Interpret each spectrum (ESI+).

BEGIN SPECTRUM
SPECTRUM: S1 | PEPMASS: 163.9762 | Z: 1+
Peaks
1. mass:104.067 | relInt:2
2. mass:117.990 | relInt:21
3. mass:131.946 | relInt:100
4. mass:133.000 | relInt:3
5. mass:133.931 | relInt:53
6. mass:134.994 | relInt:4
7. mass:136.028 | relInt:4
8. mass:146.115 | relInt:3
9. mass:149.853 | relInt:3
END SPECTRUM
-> Likely inorganic or metal-containing ion. A better scan would help confirm this. (p = 0.68). tR 19.4 min.

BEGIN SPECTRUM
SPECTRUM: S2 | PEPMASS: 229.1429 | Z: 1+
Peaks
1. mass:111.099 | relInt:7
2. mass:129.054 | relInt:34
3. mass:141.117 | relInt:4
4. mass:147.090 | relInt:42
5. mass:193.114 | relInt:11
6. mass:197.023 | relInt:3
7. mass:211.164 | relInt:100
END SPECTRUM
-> Ion formula probably C12H21O4+. A better scan would help confirm this. Much of the strong signal is not assigned to this ion. tR 19.5 min.

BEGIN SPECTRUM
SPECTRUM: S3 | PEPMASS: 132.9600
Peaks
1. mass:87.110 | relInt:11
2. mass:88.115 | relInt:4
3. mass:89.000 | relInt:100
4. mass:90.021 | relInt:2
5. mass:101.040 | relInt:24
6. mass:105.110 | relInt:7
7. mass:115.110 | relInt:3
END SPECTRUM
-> Likely inorganic or metal-containing ion. A better scan would help confirm this. (p = 0.78). tR 19.6 min.

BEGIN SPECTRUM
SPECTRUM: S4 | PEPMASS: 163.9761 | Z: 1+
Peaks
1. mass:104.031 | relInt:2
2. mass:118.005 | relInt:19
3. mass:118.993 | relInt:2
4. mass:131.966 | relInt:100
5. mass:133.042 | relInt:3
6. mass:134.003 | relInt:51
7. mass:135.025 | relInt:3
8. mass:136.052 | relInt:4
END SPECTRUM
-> Likely inorganic or metal-containing ion. A better scan would help confirm this. (p = 0.67). tR 19.9 min.

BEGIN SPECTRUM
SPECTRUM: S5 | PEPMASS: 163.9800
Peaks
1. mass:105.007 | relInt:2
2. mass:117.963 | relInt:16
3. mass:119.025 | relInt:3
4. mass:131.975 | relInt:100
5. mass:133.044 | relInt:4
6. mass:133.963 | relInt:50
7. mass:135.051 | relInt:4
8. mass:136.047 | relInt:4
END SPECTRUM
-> Likely inorganic or metal-containing ion. A better scan would help confirm this. (p = 0.78). tR 20.0 min.

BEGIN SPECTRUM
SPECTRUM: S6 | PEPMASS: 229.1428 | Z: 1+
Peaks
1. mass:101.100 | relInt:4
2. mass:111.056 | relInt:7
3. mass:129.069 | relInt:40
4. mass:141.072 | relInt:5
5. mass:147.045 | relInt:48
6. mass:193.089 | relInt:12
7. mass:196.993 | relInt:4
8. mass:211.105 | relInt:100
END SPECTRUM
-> Ion formula probably C12H21O4+. A better scan would help confirm this. Much of the strong signal is not assigned to this ion. tR 20.0 min.

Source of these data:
MS platform: LTQ Orbitrap Velos (Thermo Scientific)
Run type: pooled QC
Project: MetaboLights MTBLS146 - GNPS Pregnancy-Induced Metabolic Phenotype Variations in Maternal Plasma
Tags: Homo sapiens
